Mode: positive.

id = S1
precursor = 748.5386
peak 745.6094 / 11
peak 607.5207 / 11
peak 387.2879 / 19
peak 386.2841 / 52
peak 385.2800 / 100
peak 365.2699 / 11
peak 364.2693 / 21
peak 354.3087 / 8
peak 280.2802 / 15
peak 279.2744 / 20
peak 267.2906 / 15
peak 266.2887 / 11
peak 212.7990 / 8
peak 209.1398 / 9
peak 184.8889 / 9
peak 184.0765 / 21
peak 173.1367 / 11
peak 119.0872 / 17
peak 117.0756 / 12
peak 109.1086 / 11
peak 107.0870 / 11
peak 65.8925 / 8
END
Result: Tentative composition C36H78NO14+. This spectrum alone may not be enough to confirm it. It comes off at 795 s.
Peaks: 184.0765: C12H10NO+; 364.2693: C18H38NO6+; 386.2841: C28H36N+

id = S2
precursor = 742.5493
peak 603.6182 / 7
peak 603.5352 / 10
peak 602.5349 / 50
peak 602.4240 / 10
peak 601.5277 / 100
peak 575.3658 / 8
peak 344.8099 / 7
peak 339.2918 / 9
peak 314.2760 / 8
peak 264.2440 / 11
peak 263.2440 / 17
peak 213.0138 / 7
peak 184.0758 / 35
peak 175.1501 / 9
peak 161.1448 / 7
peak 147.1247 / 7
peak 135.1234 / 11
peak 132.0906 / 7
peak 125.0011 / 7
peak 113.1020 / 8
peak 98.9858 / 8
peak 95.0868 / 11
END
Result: Neutral losses: C2H8NO4P to 601.5277. By mass alone: 147.1247 C5H15N4O+. It comes off at 800 s.

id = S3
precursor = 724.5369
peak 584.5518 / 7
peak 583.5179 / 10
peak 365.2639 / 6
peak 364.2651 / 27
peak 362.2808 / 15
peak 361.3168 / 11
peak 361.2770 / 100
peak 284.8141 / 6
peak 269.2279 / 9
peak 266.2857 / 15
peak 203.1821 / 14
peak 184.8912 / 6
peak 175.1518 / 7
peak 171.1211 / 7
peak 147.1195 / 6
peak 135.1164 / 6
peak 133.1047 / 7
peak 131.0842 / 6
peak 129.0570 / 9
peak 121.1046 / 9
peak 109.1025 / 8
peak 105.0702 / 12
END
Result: By mass alone: 135.1164 C10H15+, 105.0702 C8H9+. It comes off at 803 s.

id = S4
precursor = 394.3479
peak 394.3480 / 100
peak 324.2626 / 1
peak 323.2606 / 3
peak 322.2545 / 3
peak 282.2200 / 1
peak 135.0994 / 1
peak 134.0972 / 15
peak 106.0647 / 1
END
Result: [M+H]+ of C28H43N; best candidate, uncertain: DODPA, CC(C)(C)CC(C)(C)c1ccc(Nc2ccc(C(C)(C)CC(C)(C)C)cc2)cc1. Likely class: Benzene and substituted derivatives. It comes off at 804 s.
Peaks: 134.0972: C9H12N+; 322.2545: C23H32N+ (C5H12 lost); 394.3480: precursor
Candidates for C28H43N [M+H]+, with the chance of each: 57% DODPA, CC(C)(C)CC(C)(C)c1ccc(Nc2ccc(C(C)(C)CC(C)(C)C)cc2)cc1; 12% CCCCCC(C)(C)c1ccc(Nc2ccc(C(C)(C)CCCCC)cc2)cc1; 4% CCC(C)(C)C(C)(C)c1ccc(Nc2ccc(C(C)(C)C(C)(C)CC)cc2)cc1; 27% not listed

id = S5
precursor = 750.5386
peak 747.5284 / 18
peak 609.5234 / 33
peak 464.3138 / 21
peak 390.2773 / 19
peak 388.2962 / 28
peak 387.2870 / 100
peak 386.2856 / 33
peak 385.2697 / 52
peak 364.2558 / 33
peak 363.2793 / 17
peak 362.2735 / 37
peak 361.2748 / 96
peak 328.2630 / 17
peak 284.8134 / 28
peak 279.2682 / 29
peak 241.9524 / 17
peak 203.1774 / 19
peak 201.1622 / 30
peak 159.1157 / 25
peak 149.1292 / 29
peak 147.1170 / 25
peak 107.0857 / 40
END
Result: Tentative composition C43H77NO7P+. Likely class: Glycerophospholipids. It comes off at 808 s.
Peaks: 107.0857: C8H11+; 147.1170: C11H15+; 159.1157: C12H15+; 201.1622: C15H21+; 203.1774: C15H23+; 279.2682: C19H35O+; 328.2630: C22H34NO+; 386.2856: C28H36N+; 387.2870: C25H39O3+; 464.3138: C23H47NO6P+; 609.5234: C41H69O3+

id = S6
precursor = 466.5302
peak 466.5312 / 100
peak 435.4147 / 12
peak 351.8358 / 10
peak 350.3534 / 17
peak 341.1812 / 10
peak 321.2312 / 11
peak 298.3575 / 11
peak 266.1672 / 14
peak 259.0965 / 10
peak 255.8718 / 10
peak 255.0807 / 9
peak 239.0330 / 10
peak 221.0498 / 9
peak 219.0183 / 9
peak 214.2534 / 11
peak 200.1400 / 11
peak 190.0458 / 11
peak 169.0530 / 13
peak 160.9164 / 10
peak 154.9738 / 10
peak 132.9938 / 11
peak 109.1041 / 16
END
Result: Tentative composition C32H68N+. A better scan would help confirm this. Much of the strong signal is not assigned to this ion. It comes off at 810 s.

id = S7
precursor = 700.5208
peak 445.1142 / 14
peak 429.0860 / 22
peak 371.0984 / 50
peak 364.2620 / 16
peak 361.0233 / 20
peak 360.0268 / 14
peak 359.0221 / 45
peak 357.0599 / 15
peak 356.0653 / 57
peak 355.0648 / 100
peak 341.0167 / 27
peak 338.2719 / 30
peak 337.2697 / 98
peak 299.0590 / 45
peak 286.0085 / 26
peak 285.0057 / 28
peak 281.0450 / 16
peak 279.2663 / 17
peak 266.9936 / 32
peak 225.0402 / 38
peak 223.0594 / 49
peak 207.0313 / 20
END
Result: Tentative composition C39H75NO7P+. A better scan would help confirm this. It comes off at 819 s.

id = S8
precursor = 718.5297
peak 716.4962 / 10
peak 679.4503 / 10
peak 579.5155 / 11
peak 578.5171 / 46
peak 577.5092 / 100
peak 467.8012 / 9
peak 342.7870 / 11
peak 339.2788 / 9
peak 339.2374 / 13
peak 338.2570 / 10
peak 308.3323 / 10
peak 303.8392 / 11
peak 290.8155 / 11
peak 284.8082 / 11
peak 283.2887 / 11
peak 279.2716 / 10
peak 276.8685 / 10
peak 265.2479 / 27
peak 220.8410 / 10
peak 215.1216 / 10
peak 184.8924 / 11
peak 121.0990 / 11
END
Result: Tentative composition C39H77NO8P+. A better scan would help confirm this. It comes off at 823 s.
Peaks: 308.3323: C21H42N+

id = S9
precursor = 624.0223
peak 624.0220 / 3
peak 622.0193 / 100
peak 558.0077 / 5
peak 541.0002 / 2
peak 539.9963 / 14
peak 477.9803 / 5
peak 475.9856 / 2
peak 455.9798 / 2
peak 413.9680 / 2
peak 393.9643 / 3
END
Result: Reads as inorganic or metal-containing ion. A better scan would help confirm this. It comes off at 830 s.

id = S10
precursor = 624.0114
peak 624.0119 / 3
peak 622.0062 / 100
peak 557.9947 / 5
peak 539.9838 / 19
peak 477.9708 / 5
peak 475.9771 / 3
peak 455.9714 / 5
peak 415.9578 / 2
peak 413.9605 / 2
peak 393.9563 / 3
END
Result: Reads as inorganic or metal-containing ion. It comes off at 863 s.

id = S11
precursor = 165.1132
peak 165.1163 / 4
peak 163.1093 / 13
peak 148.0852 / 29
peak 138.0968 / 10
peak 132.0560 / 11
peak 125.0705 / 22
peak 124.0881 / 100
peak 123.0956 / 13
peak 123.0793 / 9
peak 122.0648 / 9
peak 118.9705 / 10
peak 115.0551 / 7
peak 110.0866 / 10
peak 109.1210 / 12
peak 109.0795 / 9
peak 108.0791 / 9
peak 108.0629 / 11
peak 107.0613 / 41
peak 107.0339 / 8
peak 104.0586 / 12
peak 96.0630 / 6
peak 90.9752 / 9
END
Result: Tentative composition C8H13N4+. It comes off at 975 s.

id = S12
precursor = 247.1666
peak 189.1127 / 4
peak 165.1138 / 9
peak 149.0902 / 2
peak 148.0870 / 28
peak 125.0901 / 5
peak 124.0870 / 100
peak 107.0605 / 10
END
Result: Tentative composition C12H19N6+. It comes off at 976 s.
Peaks: 107.0605: C6H7N2+; 124.0870: C6H10N3+; 148.0870: C8H10N3+ (C4H9N3 lost); 165.1138: C8H13N4+ (C4H6N2 lost); 189.1127: C10H13N4+ (C2H6N2 lost)

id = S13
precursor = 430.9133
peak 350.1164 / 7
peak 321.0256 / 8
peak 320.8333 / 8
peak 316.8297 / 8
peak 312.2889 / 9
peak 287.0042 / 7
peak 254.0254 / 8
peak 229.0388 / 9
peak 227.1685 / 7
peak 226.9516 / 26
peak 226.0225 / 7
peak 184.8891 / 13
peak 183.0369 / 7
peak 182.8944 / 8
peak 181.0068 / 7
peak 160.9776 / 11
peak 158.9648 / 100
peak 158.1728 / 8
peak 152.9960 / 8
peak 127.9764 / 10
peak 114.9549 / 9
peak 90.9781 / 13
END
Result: Reads as inorganic or metal-containing ion. A better scan would help confirm this. It comes off at 976 s.

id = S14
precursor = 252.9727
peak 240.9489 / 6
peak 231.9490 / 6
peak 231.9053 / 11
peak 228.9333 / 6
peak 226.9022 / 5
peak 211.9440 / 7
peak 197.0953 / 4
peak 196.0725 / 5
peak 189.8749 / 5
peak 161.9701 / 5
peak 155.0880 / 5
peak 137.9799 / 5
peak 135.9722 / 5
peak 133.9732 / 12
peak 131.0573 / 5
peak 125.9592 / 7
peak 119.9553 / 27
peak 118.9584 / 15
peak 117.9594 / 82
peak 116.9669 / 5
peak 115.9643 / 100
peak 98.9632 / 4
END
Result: Reads as inorganic or metal-containing ion. It comes off at 978 s.

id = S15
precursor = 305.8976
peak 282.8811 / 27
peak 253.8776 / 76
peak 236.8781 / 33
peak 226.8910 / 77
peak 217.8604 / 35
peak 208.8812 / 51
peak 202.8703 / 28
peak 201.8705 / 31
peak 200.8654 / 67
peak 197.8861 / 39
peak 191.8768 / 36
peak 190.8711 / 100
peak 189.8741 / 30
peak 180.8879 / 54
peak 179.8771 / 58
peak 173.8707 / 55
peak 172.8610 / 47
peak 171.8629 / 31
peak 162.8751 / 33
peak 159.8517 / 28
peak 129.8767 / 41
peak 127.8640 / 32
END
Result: Reads as inorganic or metal-containing ion. It comes off at 1013 s.

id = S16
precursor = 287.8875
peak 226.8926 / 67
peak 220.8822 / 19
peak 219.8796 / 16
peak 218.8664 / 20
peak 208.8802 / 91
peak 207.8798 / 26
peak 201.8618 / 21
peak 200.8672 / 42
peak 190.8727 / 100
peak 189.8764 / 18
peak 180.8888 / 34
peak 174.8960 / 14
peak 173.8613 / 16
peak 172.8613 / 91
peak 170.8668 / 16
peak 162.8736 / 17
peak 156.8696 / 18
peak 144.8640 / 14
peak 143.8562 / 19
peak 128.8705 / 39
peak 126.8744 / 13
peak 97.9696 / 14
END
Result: Reads as inorganic or metal-containing ion. It comes off at 1016 s.

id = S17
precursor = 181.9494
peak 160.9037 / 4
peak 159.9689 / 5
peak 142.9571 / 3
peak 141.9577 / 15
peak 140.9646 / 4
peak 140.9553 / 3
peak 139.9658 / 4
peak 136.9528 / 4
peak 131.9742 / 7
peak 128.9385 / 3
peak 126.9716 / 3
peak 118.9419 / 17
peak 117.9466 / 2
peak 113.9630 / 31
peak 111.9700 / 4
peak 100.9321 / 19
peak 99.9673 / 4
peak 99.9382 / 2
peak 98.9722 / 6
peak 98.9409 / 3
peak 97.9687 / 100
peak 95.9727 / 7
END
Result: Reads as inorganic or metal-containing ion. It comes off at 1020 s.

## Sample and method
Sample origin: Homo sapiens
Mass spectrometer: maXis
Preparation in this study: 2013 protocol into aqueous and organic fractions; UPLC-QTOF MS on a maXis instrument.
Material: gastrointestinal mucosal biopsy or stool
Method: aqueous extract, maXis
Data set: Human dataset
